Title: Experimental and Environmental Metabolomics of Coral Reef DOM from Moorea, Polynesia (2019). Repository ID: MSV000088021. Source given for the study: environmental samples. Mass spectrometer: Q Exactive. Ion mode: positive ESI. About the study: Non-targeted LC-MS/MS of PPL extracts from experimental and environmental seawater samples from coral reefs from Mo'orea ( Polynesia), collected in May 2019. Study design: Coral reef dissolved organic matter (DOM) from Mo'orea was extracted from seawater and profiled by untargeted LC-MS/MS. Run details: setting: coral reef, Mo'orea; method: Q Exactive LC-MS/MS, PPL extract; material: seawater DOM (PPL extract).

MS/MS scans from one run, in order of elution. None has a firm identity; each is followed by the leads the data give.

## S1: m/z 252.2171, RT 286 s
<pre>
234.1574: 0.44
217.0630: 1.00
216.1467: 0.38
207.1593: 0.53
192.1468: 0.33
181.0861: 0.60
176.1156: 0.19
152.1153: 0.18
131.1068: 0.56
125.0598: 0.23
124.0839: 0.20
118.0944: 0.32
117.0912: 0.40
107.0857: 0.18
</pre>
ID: Likely formula C12H26O4 ([M+NH4]+, ion C12H30NO4+). Much of the strong signal is not assigned to this ion.

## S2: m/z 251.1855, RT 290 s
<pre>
233.1535: 1.00
233.1179: 0.37
215.1432: 0.76
191.1431: 0.62
175.1119: 0.52
173.1326: 0.31
151.1118: 0.41 C10H15O+ (loss of C2H12O4)
149.0963: 0.35
145.1013: 0.32
123.0805: 0.71
117.0911: 0.69 C6H13O2+ (loss of C6H14O3)
109.0649: 0.52 C7H9O+ (loss of C5H18O4)
107.0856: 0.38 C8H11+ (loss of C4H16O5)
83.0493: 0.42 C5H7O+ (loss of C7H20O4)
</pre>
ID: Likely formula C12H26O5 ([M+H]+, ion C12H27O5+). Class: Organooxygen compounds. (p = 0.95)

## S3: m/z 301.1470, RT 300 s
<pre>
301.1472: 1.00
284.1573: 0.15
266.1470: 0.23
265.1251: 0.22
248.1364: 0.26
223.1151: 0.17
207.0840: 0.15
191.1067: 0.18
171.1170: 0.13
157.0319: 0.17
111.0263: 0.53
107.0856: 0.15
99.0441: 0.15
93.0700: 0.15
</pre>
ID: Precursor loses 2 H2O to 265.1251. Fragments with one fitting formula: 171.1170 C13H15+, 107.0856 C8H11+, 99.0441 C5H7O2+, 93.0700 C7H9+. Formula: undetermined. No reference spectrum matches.

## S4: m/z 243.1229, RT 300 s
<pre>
183.1017: 1.00 C10H15O3+ (loss of C2H4O2)
165.0911: 0.56 C10H13O2+ (loss of C2H6O3)
155.1067: 0.22 C9H15O2+ (loss of C3H4O3)
147.0805: 0.30 C10H11O+ (loss of C2H8O4)
141.0910: 0.11 C8H13O2+ (loss of C4H6O3)
137.0961: 0.17 C9H13O+ (loss of C3H6O4)
127.0754: 0.16 C7H11O2+ (loss of C5H8O3)
125.0597: 0.11 C7H9O2+ (loss of C5H10O3)
123.0804: 0.69
119.0856: 0.51 C9H11+ (loss of C3H8O5)
99.0441: 0.78 C5H7O2+ (loss of C7H12O3)
95.0856: 0.28 C7H11+ (loss of C5H8O5)
93.0699: 0.11 C7H9+ (loss of C5H10O5)
81.0701: 0.18 C6H9+ (loss of C6H10O5)
</pre>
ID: Likely formula C12H18O5 ([M+H]+, ion C12H19O5+). (p = 0.88)

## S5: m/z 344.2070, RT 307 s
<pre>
309.1710: 0.85
309.1344: 0.44
299.1313: 0.80
291.1604: 1.00
273.1498: 0.53
183.1023: 0.29 C10H15O3+ (loss of C7H15NO3)
181.0862: 0.66 C10H13O3+ (loss of C7H17NO3)
153.0912: 0.32 C9H13O2+ (loss of C8H17NO4)
151.0756: 0.49 C9H11O2+ (loss of C8H19NO4)
135.0805: 0.34
127.0755: 0.30 C7H11O2+
109.0649: 0.61 C7H9O+
99.0441: 0.63 C5H7O2+
95.0492: 0.41 C6H7O+
</pre>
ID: Likely formula C17H26O6 ([M+NH4]+, ion C17H30NO6+). (p = 0.98)

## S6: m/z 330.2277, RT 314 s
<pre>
295.1542: 1.00
295.1180: 0.33
277.1797: 0.35 C17H25O3+ (loss of 2 H2O + NH3)
277.1439: 0.71
267.1593: 0.51 C15H23O4+ (loss of C2H9NO)
259.1332: 0.32
249.1491: 0.40 C15H21O3+ (loss of C2H11NO2)
237.1485: 0.32 C14H21O3+ (loss of C3H11NO2)
183.1019: 0.36 C10H15O3+ (loss of C7H17NO2)
167.1067: 0.52 C10H15O2+ (loss of C7H17NO3)
153.0911: 0.29 C9H13O2+ (loss of C8H19NO3)
109.0649: 0.87 C7H9O+
99.0441: 0.49 C5H7O2+
95.0492: 0.33 C6H7O+
</pre>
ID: Likely formula C17H28O5 ([M+NH4]+, ion C17H32NO5+). (p = 0.97)

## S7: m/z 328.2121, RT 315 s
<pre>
311.1491: 0.51
293.1748: 0.47 C17H25O4+ (loss of H2O + NH3)
293.1388: 1.00
275.1643: 0.36 C17H23O3+ (loss of 2 H2O + NH3)
275.1281: 0.57
265.1440: 0.30 C15H21O4+ (loss of C2H9NO)
247.1333: 0.35 C15H19O3+ (loss of C2H11NO2)
165.0913: 0.29 C10H13O2+ (loss of C7H17NO3)
153.0913: 0.34 C9H13O2+ (loss of C8H17NO3)
135.0806: 0.31
127.0755: 0.47 C7H11O2+
109.0649: 0.29 C7H9O+
99.0441: 0.41 C5H7O2+
95.0492: 0.39 C6H7O+
</pre>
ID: Likely formula C17H26O5 ([M+NH4]+, ion C17H30NO5+). (p = 0.83)

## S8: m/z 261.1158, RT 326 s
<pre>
261.1151: 0.30 C12H21O4S+ precursor
201.0942: 0.21 C10H17O2S+ (loss of C2H4O2)
179.1432: 0.11 C12H19O+ (loss of H2O3S)
161.1327: 0.94 C12H17+ (loss of H4O4S)
135.1169: 0.11 C10H15+ (loss of C2H6O4S)
121.1013: 1.00
119.0857: 0.37 C9H11+ (loss of C3H10O4S)
113.0598: 0.11 C6H9O2+ (loss of C6H12O2S)
109.1013: 0.67 C8H13+ (loss of C4H8O4S)
107.0856: 0.10 C8H11+ (loss of C4H10O4S)
105.0700: 0.42 C8H9+ (loss of C4H12O4S)
95.0856: 0.09 C7H11+ (loss of C5H10O4S)
93.0700: 0.22 C7H9+ (loss of C5H12O4S)
81.0701: 0.15 C6H9+ (loss of C6H12O4S)
</pre>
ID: Likely formula C12H20O4S ([M+H]+, ion C12H21O4S+). (p = 0.73)

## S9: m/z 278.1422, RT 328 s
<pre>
261.1155: 1.00 C12H21O4S+ (loss of NH3)
201.0943: 0.38 C10H17O2S+ (loss of C2H7NO2)
179.1430: 0.17 C12H19O+ (loss of H5NO3S)
161.1325: 0.91
135.1167: 0.10 C10H15+ (loss of C2H9NO4S)
121.1011: 0.59
119.0855: 0.26 C9H11+ (loss of C3H13NO4S)
113.0596: 0.04
109.1012: 0.36 C8H13+ (loss of C4H11NO4S)
107.0855: 0.05 C8H11+ (loss of C4H13NO4S)
105.0699: 0.25 C8H9+ (loss of C4H15NO4S)
95.0855: 0.04
93.0699: 0.08 C7H9+ (loss of C5H15NO4S)
81.0700: 0.08 C6H9+ (loss of C6H15NO4S)
</pre>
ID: Likely formula C12H20O4S ([M+NH4]+, ion C12H24NO4S+). (p = 0.87)

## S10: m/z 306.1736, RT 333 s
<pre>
306.1733: 0.96 C14H28NO4S+ precursor
289.1110: 0.83
274.1484: 0.35
271.0999: 1.00
253.0898: 0.31
179.1067: 0.32 C11H15O2+ (loss of C3H13NO2S)
171.1170: 0.26 C13H15+ (loss of CH13NO4S)
153.0912: 0.43 C9H13O2+ (loss of C5H15NO2S)
139.0754: 0.26 C8H11O2+ (loss of C6H17NO2S)
135.1017: 0.44 C6H15O3+ (loss of C8H13NOS)
111.0806: 0.30 C7H11O+ (loss of C7H17NO3S)
109.0651: 0.29 C7H9O+ (loss of C7H19NO3S)
99.0443: 0.36 C5H7O2+
95.0493: 0.36 C6H7O+
</pre>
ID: Tentative composition C14H28NO4S+. A better scan would help confirm this. (p = 0.71)

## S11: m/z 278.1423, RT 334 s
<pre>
261.1157: 0.97 C12H21O4S+ (loss of NH3)
243.1051: 0.10 C12H19O3S+ (loss of H2O + NH3)
201.0943: 0.05 C10H17O2S+ (loss of C2H7NO2)
179.1431: 0.13 C12H19O+ (loss of H5NO3S)
161.1326: 1.00
135.1168: 0.06 C10H15+ (loss of C2H9NO4S)
127.1118: 0.04 C8H15O+ (loss of C4H9NO3S)
121.1012: 0.63
119.0856: 0.17 C9H11+ (loss of C3H13NO4S)
109.1013: 0.38 C8H13+ (loss of C4H11NO4S)
105.0699: 0.33 C8H9+ (loss of C4H15NO4S)
95.0856: 0.03
93.0700: 0.07 C7H9+ (loss of C5H15NO4S)
81.0701: 0.08 C6H9+ (loss of C6H15NO4S)
</pre>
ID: Likely formula C12H20O4S ([M+NH4]+, ion C12H24NO4S+). (p = 0.87)

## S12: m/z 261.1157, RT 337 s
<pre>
261.1156: 0.32 C12H21O4S+ precursor
243.1048: 0.22 C12H19O3S+ (loss of H2O)
201.0943: 0.11 C10H17O2S+ (loss of C2H4O2)
179.1432: 0.13 C12H19O+ (loss of H2O3S)
161.1326: 0.91 C12H17+ (loss of H4O4S)
135.1169: 0.13 C10H15+ (loss of C2H6O4S)
133.1013: 0.08
121.1013: 1.00
119.0857: 0.42 C9H11+ (loss of C3H10O4S)
109.1013: 0.69 C8H13+ (loss of C4H8O4S)
107.0856: 0.10 C8H11+ (loss of C4H10O4S)
105.0700: 0.37 C8H9+ (loss of C4H12O4S)
93.0700: 0.20 C7H9+ (loss of C5H12O4S)
81.0701: 0.16 C6H9+ (loss of C6H12O4S)
</pre>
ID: Likely formula C12H20O4S ([M+H]+, ion C12H21O4S+). (p = 0.73)

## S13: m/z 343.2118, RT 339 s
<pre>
307.1903: 0.71 C18H27O4+ (loss of 2 H2O)
289.1800: 0.71 C18H25O3+ (loss of 3 H2O)
261.1852: 0.65 C17H25O2+ (loss of CH6O4)
251.1279: 0.91
245.1538: 0.54 C16H21O2+ (loss of C2H10O4)
221.1538: 0.99 C14H21O2+ (loss of C4H10O4)
217.1590: 0.64 C15H21O+ (loss of C3H10O5)
205.1225: 1.00
203.1432: 0.54
179.1068: 0.92 C11H15O2+ (loss of C7H16O4)
159.1170: 0.64 C12H15+ (loss of C6H16O6)
149.0963: 0.76
139.0754: 0.65 C8H11O2+
107.0856: 0.74 C8H11+
</pre>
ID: Likely formula C18H30O6 ([M+H]+, ion C18H31O6+). (p = 0.91)

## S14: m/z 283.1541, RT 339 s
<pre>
265.1459: 0.89
247.1336: 0.74 C15H19O3+ (loss of 2 H2O)
223.1331: 0.37 C13H19O3+ (loss of C2H4O2)
207.1017: 0.55 C12H15O3+ (loss of C3H8O2)
205.1225: 0.56 C13H17O2+ (loss of C2H6O3)
161.0962: 0.36 C11H13O+ (loss of C4H10O4)
149.0963: 0.35
141.0910: 0.54 C8H13O2+ (loss of C7H10O3)
123.0805: 0.47
111.0264: 0.46
109.0649: 0.88 C7H9O+ (loss of C8H14O4)
107.0856: 0.42 C8H11+ (loss of C7H12O5)
99.0441: 1.00 C5H7O2+ (loss of C10H16O3)
95.0492: 0.40 C6H7O+ (loss of C9H16O4)
</pre>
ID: Likely formula C15H22O5 ([M+H]+, ion C15H23O5+). (p = 0.75).
Chance of each structure for C15H22O5 [M+H]+: artemisinin, CC1CCC2C(C)C(=O)OC3OC4(C)CCC1C32OO4 0.23 | CCC1C(=O)OC2OC3(C)CCC4CCCC1C42OO3 0.07 | CC1COC2OC3(C)CCC4C(C)C(=O)CC1C24OO3 0.06 | CC1CCC2CC(=O)OC3(C)OC4(C)CCC1C23OO4 0.06 | CC12CC3OC4CCC(=O)OC4CC3OC1CCCO2 0.05 | none of these 0.53

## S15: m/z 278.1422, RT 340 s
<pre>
261.1158: 1.00 C12H21O4S+ (loss of NH3)
243.1051: 0.20 C12H19O3S+ (loss of H2O + NH3)
201.0944: 0.05 C10H17O2S+ (loss of C2H7NO2)
179.1431: 0.13 C12H19O+ (loss of H5NO3S)
161.1326: 0.96
135.1169: 0.06 C10H15+ (loss of C2H9NO4S)
127.1117: 0.04 C8H15O+ (loss of C4H9NO3S)
121.1012: 0.64
119.0856: 0.19 C9H11+ (loss of C3H13NO4S)
109.1013: 0.36 C8H13+ (loss of C4H11NO4S)
107.0856: 0.03
105.0700: 0.32 C8H9+ (loss of C4H15NO4S)
93.0700: 0.07 C7H9+ (loss of C5H15NO4S)
81.0701: 0.08 C6H9+ (loss of C6H15NO4S)
</pre>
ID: Likely formula C12H20O4S ([M+NH4]+, ion C12H24NO4S+). (p = 0.87)

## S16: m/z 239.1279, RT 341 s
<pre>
239.1282: 0.11 C13H19O4+ precursor
221.1177: 0.27 C13H17O3+ (loss of H2O)
203.1068: 0.30 C13H15O2+ (loss of 2 H2O)
179.1068: 0.12 C11H15O2+ (loss of C2H4O2)
175.1120: 0.13 C12H15O+ (loss of CH2O2 + H2O)
161.0963: 0.23 C11H13O+ (loss of C2H6O3)
126.0915: 1.00
123.1169: 0.11 C9H15+ (loss of C4H4O4)
123.0806: 0.12
111.0805: 0.13 C7H11O+ (loss of C6H8O3)
111.0442: 0.10 C6H7O2+ (loss of C7H12O2)
109.0649: 0.25 C7H9O+ (loss of C6H10O3)
99.0442: 0.26 C5H7O2+ (loss of C8H12O2)
98.0965: 0.30
</pre>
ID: Composition C13H19O4+; not identified further. (p = 1.00)

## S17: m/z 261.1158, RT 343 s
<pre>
261.1148: 0.17 C12H21O4S+ precursor
226.1520: 0.06
179.1432: 0.08 C12H19O+ (loss of H2O3S)
161.1326: 0.90 C12H17+ (loss of H4O4S)
133.1012: 0.09
127.1118: 0.05 C8H15O+ (loss of C4H6O3S)
121.1012: 1.00
119.0856: 0.23 C9H11+ (loss of C3H10O4S)
109.1012: 0.56 C8H13+ (loss of C4H8O4S)
107.0855: 0.05 C8H11+ (loss of C4H10O4S)
105.0699: 0.49 C8H9+ (loss of C4H12O4S)
95.0856: 0.06 C7H11+ (loss of C5H10O4S)
93.0699: 0.18 C7H9+ (loss of C5H12O4S)
81.0701: 0.15 C6H9+ (loss of C6H12O4S)
</pre>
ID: Likely formula C12H20O4S ([M+H]+, ion C12H21O4S+). (p = 0.73)

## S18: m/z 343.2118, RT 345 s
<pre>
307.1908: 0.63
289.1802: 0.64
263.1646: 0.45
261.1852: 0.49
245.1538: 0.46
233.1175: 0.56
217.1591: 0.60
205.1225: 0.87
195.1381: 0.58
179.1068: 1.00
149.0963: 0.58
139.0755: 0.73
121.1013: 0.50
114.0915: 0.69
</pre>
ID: Precursor loses 2 H2O to 307.1908, 3 H2O to 289.1802. Fragments with one fitting formula: 139.0755 C8H11O2+, 114.0915 C6H12NO+. Formula: undetermined. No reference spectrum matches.

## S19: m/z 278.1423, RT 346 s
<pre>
261.1157: 1.00 C12H21O4S+ (loss of NH3)
243.1044: 0.09 C12H19O3S+ (loss of H2O + NH3)
179.1432: 0.12 C12H19O+ (loss of H5NO3S)
161.1327: 0.92
135.1168: 0.06 C10H15+ (loss of C2H9NO4S)
121.1012: 0.62
119.0857: 0.17 C9H11+ (loss of C3H13NO4S)
115.0755: 0.10 C6H11O2+ (loss of C6H13NO2S)
109.1013: 0.33 C8H13+ (loss of C4H11NO4S)
107.0856: 0.04 C8H11+ (loss of C4H13NO4S)
105.0700: 0.30 C8H9+ (loss of C4H15NO4S)
95.0856: 0.05 C7H11+ (loss of C5H13NO4S)
93.0700: 0.08 C7H9+ (loss of C5H15NO4S)
81.0701: 0.09 C6H9+ (loss of C6H15NO4S)
</pre>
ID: Likely formula C12H20O4S ([M+NH4]+, ion C12H24NO4S+). (p = 0.87)

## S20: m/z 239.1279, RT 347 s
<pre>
239.1281: 0.32 C13H19O4+ precursor
221.1177: 0.54 C13H17O3+ (loss of H2O)
203.1067: 0.93 C13H15O2+ (loss of 2 H2O)
193.1225: 0.29 C12H17O2+ (loss of CH2O2)
179.1067: 0.29 C11H15O2+ (loss of C2H4O2)
175.1119: 0.35 C12H15O+ (loss of CH2O2 + H2O)
161.0962: 0.32 C11H13O+ (loss of C2H6O3)
147.1169: 0.27 C11H15+ (loss of C2H4O4)
133.1012: 0.24
126.0914: 1.00
111.0805: 0.24 C7H11O+ (loss of C6H8O3)
109.0649: 0.31 C7H9O+ (loss of C6H10O3)
99.0441: 0.52 C5H7O2+ (loss of C8H12O2)
98.0965: 0.30
</pre>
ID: Composition C13H19O4+; not identified further. (p = 1.00)

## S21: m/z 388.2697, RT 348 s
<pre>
353.1967: 0.42
335.1857: 0.57
325.2010: 0.87 C18H29O5+ (loss of C2H9NO)
307.1898: 1.00 C18H27O4+ (loss of C2H11NO2)
251.1281: 0.38
233.1175: 0.53
205.1226: 0.54 C13H17O2+ (loss of C7H21NO4)
183.1018: 0.72 C10H15O3+
167.1069: 0.44 C10H15O2+
165.0912: 0.61 C10H13O2+
153.0911: 0.55 C9H13O2+
123.0805: 0.47
109.0649: 0.47 C7H9O+
99.0442: 0.53 C5H7O2+
</pre>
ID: Tentative composition C20H38NO6+. (p = 0.54)

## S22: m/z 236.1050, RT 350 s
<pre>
219.0786: 0.24 C10H16ClO3+ (loss of NH3)
201.0678: 0.25 C10H14ClO2+ (loss of H2O + NH3)
183.1017: 1.00
165.0912: 0.58
155.1068: 0.07 C9H15O2+ (loss of CH4ClNO)
147.0805: 0.17
143.0260: 0.04 C7H8ClO+ (loss of C3H11NO2)
141.0910: 0.03
137.0962: 0.04 C9H13O+ (loss of CH6ClNO2)
127.0755: 0.04
123.0805: 0.41
119.0857: 0.26 C9H11+ (loss of CH8ClNO3)
99.0441: 0.15 C5H7O2+ (loss of C5H12ClNO)
95.0856: 0.06 C7H11+ (loss of C3H8ClNO3)
</pre>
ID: Composition C10H19ClNO3+; not identified further. (p = 0.97)

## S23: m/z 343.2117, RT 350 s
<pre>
325.2041: 0.25
307.1910: 0.30 C18H27O4+ (loss of 2 H2O)
267.1594: 0.45 C15H23O4+ (loss of C3H8O2)
251.1280: 0.88
249.1489: 0.48 C15H21O3+ (loss of C3H10O3)
233.1173: 0.66
221.1537: 0.29 C14H21O2+ (loss of C4H10O4)
205.1224: 1.00
203.1432: 0.55
187.1119: 0.28 C13H15O+ (loss of C5H16O5)
165.0912: 0.39 C10H13O2+ (loss of C8H18O4)
107.0856: 0.32 C8H11+
99.0805: 0.23 C6H11O+
83.0857: 0.23 C6H11+
</pre>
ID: Tentative composition C18H31O6+. (p = 0.81)

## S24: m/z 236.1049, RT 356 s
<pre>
219.0785: 0.26 C10H16ClO3+ (loss of NH3)
201.0677: 0.29 C10H14ClO2+ (loss of H2O + NH3)
183.1017: 1.00
165.0911: 0.61
155.1067: 0.07 C9H15O2+ (loss of CH4ClNO)
147.0805: 0.21
143.0259: 0.04
137.0962: 0.04
127.0754: 0.04
123.0805: 0.39
119.0856: 0.32 C9H11+ (loss of CH8ClNO3)
105.0700: 0.04 C8H9+ (loss of C2H10ClNO3)
99.0441: 0.15 C5H7O2+ (loss of C5H12ClNO)
95.0856: 0.06 C7H11+ (loss of C3H8ClNO3)
</pre>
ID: Composition C10H19ClNO3+; not identified further. (p = 0.97)

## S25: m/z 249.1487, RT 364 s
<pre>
249.1489: 0.53 C15H21O3+ precursor
231.1381: 0.81 C15H19O2+ (loss of H2O)
213.1276: 0.25 C15H17O+ (loss of 2 H2O)
191.1066: 0.38 C12H15O2+ (loss of C3H6O)
189.1275: 0.43 C13H17O+ (loss of C2H4O2)
173.0963: 1.00 C12H13O+ (loss of C3H8O2)
171.1170: 0.27 C13H15+ (loss of C2H6O3)
149.0963: 0.23
145.1013: 0.31 C11H13+ (loss of C4H8O3)
131.0856: 0.32 C10H11+ (loss of C5H10O3)
111.0806: 0.18 C7H11O+ (loss of C8H10O2)
109.0649: 0.22 C7H9O+ (loss of C8H12O2)
107.0856: 0.18 C8H11+ (loss of C7H10O3)
99.0441: 0.21 C5H7O2+ (loss of C10H14O)
</pre>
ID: Composition C15H21O3+; not identified further. Class: Prenol lipids. A better scan would help confirm this. (p = 0.98)

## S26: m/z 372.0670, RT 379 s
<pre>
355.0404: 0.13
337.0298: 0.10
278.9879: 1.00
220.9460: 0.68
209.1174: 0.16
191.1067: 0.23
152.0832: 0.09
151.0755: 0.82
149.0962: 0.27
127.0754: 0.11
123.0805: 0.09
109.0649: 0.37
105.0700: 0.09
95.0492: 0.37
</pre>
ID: Precursor loses NH3 to 355.0404. Fragments with one fitting formula: 151.0755 C9H11O2+, 127.0754 C7H11O2+, 109.0649 C7H9O+, 105.0700 C8H9+, 95.0492 C6H7O+. Candidate ion formulas, none certain: C15H19NO6PS+ (88% of fragment height); C16H19ClNO5S+ (88% of fragment height). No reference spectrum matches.

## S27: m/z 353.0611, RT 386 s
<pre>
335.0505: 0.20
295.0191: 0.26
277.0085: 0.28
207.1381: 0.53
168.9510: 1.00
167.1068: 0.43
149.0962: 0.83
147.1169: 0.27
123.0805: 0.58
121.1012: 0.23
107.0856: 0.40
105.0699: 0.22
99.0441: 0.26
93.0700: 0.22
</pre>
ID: Precursor loses H2O to 335.0505. Fragments with one fitting formula: 147.1169 C11H15+, 107.0856 C8H11+, 105.0699 C8H9+, 99.0441 C5H7O2+, 93.0700 C7H9+. Candidate ion formulas, none certain: C17H18ClO4S+ (93% of fragment height). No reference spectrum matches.

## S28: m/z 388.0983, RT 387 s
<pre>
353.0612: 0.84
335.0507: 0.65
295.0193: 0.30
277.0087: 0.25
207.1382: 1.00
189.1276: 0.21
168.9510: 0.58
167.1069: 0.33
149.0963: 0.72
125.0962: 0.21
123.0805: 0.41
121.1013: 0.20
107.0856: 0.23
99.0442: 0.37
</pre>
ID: Precursor loses H2O + NH3 to 353.0612. Fragments with one fitting formula: 167.1069 C10H15O2+, 125.0962 C8H13O+, 107.0856 C8H11+, 99.0442 C5H7O2+. Candidate ion formulas, none certain: C17H23ClNO5S+ (100% of fragment height). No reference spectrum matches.

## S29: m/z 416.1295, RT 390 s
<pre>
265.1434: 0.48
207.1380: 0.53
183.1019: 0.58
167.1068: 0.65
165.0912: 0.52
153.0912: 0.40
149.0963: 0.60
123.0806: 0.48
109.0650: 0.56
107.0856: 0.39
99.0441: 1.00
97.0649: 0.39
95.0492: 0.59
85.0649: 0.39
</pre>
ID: Fragments with one fitting formula: 167.1068 C10H15O2+, 165.0912 C10H13O2+, 153.0912 C9H13O2+, 109.0650 C7H9O+, 107.0856 C8H11+, 99.0441 C5H7O2+, 97.0649 C6H9O+, 95.0492 C6H7O+, 85.0649 C5H9O+. Candidate ion formulas, none certain: C12H28NNaO11P+ (96% of fragment height); C16H22N3O10+ (96% of fragment height). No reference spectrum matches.
